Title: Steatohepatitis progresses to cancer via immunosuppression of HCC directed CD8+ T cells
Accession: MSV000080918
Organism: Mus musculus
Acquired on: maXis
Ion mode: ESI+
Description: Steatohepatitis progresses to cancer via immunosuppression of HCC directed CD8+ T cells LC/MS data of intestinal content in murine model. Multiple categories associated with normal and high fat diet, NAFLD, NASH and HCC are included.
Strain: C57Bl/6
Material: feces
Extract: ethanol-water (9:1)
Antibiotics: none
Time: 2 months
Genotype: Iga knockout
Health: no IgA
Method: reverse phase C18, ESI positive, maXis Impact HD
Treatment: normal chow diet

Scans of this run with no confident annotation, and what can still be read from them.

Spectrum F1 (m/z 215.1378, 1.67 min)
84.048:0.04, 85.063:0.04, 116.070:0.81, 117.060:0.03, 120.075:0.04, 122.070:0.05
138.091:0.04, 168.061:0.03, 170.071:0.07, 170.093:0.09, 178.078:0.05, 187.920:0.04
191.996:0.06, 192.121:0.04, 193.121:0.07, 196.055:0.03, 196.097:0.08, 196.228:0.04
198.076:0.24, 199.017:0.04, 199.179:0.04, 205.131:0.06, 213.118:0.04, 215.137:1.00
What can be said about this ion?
Likely formula C10H18N2O3 ([M+H]+, ion C10H19N2O3+). This scan alone may not settle the call. Estimated probability 0.82.
Possible structures for C10H18N2O3 [M+H]+ (probability): Valylproline, CC(C)C(N)C(=O)N1CCCC1C(=O)O (0.12); none of these (0.88)
Assigned peaks: 116.070 = C5H10NO2+; 138.091 = C8H12NO+; 215.137 = C10H19N2O3+ (precursor)

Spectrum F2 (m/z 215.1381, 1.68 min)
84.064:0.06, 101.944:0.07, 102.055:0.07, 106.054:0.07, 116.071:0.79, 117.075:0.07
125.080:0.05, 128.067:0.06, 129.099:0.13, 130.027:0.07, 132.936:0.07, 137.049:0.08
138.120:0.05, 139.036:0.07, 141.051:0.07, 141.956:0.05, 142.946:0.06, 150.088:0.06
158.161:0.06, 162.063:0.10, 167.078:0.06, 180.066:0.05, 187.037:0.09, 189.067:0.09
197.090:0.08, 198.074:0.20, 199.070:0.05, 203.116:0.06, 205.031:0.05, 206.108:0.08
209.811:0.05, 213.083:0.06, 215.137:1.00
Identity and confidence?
Likely formula C10H18N2O3 ([M+H]+, ion C10H19N2O3+). This scan alone may not settle the call. Estimated probability 0.78.
Assigned peaks: 102.055 = C4H8NO2+; 116.071 = C5H10NO2+; 215.137 = C10H19N2O3+ (precursor)

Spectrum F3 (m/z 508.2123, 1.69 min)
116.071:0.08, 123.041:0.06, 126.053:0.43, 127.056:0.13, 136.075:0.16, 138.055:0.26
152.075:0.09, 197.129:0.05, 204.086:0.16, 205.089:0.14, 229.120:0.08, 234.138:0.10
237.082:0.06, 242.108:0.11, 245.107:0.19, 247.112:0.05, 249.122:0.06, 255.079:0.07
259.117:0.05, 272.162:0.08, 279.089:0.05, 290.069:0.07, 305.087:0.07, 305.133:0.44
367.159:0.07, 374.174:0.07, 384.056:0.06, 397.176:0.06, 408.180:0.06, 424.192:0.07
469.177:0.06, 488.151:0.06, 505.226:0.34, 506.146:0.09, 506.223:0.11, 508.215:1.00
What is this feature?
Losses from the precursor: C8H13NO5 to 305.133. Fragments with one fitting formula: 116.071 C5H10NO2+.

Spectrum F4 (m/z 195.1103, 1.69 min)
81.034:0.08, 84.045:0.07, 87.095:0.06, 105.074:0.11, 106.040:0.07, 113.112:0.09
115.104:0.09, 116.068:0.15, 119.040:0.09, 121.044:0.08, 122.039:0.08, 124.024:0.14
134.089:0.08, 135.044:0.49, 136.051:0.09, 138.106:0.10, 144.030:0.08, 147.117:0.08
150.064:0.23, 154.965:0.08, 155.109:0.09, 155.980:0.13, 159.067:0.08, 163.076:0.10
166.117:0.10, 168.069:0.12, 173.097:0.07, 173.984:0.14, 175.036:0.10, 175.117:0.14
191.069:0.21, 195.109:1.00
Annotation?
Fragments with one fitting formula: 84.045 C4H6NO+.

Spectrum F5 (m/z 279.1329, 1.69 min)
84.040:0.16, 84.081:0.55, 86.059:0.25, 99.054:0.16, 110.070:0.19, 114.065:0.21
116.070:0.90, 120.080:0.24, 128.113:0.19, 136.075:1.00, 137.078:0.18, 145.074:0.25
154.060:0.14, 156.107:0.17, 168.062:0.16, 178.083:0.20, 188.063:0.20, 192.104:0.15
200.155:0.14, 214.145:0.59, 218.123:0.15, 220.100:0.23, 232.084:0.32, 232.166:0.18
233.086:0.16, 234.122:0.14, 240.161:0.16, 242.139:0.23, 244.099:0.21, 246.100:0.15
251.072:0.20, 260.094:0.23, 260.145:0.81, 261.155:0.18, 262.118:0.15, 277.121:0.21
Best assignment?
Fragments with one fitting formula: 120.080 C8H10N+, 116.070 C5H10NO2+, 86.059 C4H8NO+, 84.081 C5H10N+. Commonly read as 120.080 (phenylalanine immonium), 84.081 (lysine or pipecolate immonium), though other structures fit.

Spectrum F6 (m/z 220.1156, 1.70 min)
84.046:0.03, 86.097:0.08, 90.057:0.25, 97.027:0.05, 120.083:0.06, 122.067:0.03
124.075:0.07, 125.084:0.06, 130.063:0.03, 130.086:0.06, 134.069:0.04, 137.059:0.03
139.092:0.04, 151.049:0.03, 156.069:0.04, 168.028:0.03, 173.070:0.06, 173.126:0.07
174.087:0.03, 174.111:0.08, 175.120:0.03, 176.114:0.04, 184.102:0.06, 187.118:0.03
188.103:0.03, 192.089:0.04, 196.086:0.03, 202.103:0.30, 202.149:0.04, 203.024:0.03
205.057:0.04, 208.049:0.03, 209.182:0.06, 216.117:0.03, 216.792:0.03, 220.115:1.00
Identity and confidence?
Ion formula probably C9H18NO5+.

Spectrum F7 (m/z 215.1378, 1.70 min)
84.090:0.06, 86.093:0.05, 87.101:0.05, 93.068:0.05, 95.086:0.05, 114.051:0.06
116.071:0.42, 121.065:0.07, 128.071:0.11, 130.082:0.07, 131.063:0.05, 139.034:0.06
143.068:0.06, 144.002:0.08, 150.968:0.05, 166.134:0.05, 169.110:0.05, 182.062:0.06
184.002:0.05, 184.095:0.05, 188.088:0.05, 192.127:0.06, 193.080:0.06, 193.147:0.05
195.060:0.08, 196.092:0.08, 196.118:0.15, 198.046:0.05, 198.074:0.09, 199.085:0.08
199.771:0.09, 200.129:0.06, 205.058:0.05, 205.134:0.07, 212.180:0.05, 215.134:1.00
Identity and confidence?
Losses from the precursor: CH5N to 184.095. Fragments with one fitting formula: 128.071 C6H10NO2+, 116.071 C5H10NO2+, 95.086 C7H11+. Formula candidates: C10H19N2O3+ (score 0.09, explains 32%).

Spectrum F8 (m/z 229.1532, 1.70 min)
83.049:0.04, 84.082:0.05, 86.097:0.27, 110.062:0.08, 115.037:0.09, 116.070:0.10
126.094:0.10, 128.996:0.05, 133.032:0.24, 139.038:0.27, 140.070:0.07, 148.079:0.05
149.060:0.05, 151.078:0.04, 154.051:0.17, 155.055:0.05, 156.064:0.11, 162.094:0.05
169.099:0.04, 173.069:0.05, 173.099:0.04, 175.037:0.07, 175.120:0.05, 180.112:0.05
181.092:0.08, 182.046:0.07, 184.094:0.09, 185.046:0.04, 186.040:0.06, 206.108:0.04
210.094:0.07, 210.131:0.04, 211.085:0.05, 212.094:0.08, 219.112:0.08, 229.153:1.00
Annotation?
Ion formula C11H21N2O3+; adduct and structure open. This scan alone may not settle the call.

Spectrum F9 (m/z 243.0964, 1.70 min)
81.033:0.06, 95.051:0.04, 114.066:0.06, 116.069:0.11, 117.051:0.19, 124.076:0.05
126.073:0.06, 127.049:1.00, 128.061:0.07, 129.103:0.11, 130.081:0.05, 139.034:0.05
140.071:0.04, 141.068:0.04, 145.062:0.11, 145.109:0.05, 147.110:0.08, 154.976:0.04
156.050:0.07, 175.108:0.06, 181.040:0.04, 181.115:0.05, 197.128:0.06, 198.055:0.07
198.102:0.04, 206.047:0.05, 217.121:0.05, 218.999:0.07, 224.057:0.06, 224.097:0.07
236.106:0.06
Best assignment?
Likely formula C10H14N2O5 ([M+H]+, ion C10H15N2O5+). Estimated probability 0.87.
Possible structures for C10H14N2O5 [M+H]+ (probability): Thymidine, Cc1cn(C2CC(O)C(CO)O2)c(=O)[nH]c1=O (0.22); none of these (0.78)
Assigned peaks: 81.033 = C5H5O+; 116.069 = C5H10NO2+; 124.076 = C7H10NO+; 127.049 = C5H7N2O2+; 129.103 = C6H13N2O+; 139.034 = C2H7N2O5+; 140.071 = C7H10NO2+

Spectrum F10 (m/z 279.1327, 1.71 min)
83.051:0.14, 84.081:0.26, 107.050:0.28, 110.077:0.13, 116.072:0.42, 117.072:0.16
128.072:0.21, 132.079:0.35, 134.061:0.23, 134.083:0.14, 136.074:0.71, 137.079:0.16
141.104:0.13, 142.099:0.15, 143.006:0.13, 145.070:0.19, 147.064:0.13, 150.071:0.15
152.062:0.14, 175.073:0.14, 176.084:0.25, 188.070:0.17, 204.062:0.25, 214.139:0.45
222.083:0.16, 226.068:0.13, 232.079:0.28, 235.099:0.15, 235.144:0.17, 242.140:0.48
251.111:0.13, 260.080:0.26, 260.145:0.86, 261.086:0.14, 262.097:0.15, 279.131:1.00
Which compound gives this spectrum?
Ion formula probably C14H19N2O4+. This scan alone may not settle the call.

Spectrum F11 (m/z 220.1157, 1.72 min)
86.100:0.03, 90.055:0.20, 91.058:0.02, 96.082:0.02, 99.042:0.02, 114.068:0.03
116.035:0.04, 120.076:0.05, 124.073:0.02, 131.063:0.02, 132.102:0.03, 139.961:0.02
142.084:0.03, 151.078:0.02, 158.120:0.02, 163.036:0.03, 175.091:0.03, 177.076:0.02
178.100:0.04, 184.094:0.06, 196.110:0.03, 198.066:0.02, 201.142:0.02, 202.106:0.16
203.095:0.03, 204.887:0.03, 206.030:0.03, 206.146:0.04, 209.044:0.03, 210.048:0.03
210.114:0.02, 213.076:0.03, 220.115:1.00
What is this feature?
Tentatively pantothenic acid, CC(C)(CO)C(O)C(=O)NCCC(=O)O (C9H17NO5, [M+H]+).

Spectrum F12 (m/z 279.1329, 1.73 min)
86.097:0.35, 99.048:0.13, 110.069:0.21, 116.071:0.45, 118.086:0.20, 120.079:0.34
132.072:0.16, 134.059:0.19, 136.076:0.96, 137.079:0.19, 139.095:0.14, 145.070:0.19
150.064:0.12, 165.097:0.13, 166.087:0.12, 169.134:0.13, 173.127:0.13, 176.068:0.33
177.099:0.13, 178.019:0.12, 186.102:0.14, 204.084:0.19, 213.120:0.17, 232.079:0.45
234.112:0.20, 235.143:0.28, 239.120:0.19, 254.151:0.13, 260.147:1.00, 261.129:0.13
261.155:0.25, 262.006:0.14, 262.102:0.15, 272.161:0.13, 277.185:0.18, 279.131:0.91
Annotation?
Ion formula C14H19N2O4+; adduct and structure open. This scan alone may not settle the call.

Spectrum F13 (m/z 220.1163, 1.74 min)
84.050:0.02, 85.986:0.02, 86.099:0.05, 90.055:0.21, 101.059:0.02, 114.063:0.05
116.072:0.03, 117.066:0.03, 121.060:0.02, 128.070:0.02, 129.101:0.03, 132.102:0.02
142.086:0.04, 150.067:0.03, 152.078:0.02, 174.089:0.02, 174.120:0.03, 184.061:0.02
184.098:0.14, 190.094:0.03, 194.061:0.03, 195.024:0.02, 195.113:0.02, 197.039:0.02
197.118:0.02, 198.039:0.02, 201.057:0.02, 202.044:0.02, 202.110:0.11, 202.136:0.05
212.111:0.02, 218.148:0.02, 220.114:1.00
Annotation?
Likely formula C9H17NO5 ([M+H]+, ion C9H18NO5+).

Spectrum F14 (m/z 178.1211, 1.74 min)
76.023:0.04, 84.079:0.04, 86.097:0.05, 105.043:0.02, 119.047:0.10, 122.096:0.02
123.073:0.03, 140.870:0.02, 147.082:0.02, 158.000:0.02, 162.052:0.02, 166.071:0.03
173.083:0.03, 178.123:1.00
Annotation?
Ion formula probably C11H16NO+. This scan alone may not settle the call.

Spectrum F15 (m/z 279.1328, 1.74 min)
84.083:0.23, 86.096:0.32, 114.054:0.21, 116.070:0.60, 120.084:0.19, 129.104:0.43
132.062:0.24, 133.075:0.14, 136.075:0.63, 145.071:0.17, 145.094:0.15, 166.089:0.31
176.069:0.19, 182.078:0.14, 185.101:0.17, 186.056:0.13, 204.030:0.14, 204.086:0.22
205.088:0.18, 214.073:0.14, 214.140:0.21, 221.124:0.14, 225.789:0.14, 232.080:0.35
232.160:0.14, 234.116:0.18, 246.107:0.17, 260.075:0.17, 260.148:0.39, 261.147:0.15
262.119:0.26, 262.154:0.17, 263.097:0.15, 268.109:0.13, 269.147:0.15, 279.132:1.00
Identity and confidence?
Ion formula C14H19N2O4+; adduct and structure open. This scan alone may not settle the call. Some main peaks are unassigned, so the spectrum may be mixed.

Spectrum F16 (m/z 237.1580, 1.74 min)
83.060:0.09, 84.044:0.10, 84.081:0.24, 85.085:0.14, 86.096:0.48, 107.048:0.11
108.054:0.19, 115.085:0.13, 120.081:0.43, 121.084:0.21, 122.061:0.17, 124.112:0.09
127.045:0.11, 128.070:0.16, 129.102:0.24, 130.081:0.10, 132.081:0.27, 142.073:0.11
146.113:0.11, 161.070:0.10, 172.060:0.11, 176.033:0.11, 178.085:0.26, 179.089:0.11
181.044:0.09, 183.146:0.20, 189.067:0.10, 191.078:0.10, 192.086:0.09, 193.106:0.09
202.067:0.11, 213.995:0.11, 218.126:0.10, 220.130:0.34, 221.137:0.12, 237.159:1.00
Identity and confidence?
Ion formula probably C13H21N2O2+. This scan alone may not settle the call. Estimated probability 0.87.
Assigned peaks: 83.060 = C4H7N2+; 84.044 = C4H6NO+; 84.081 = C5H10N+; 86.096 = C5H12N+; 107.048 = C7H7O+; 115.085 = C5H11N2O+; 120.081 = C8H10N+; 124.112 = C8H14N+; 128.070 = C6H10NO2+; 129.102 = C6H13N2O+; 132.081 = C9H10N+; 178.085 = C10H12NO2+; 220.130 = C13H18NO2+; 237.159 = C13H21N2O2+ (precursor)
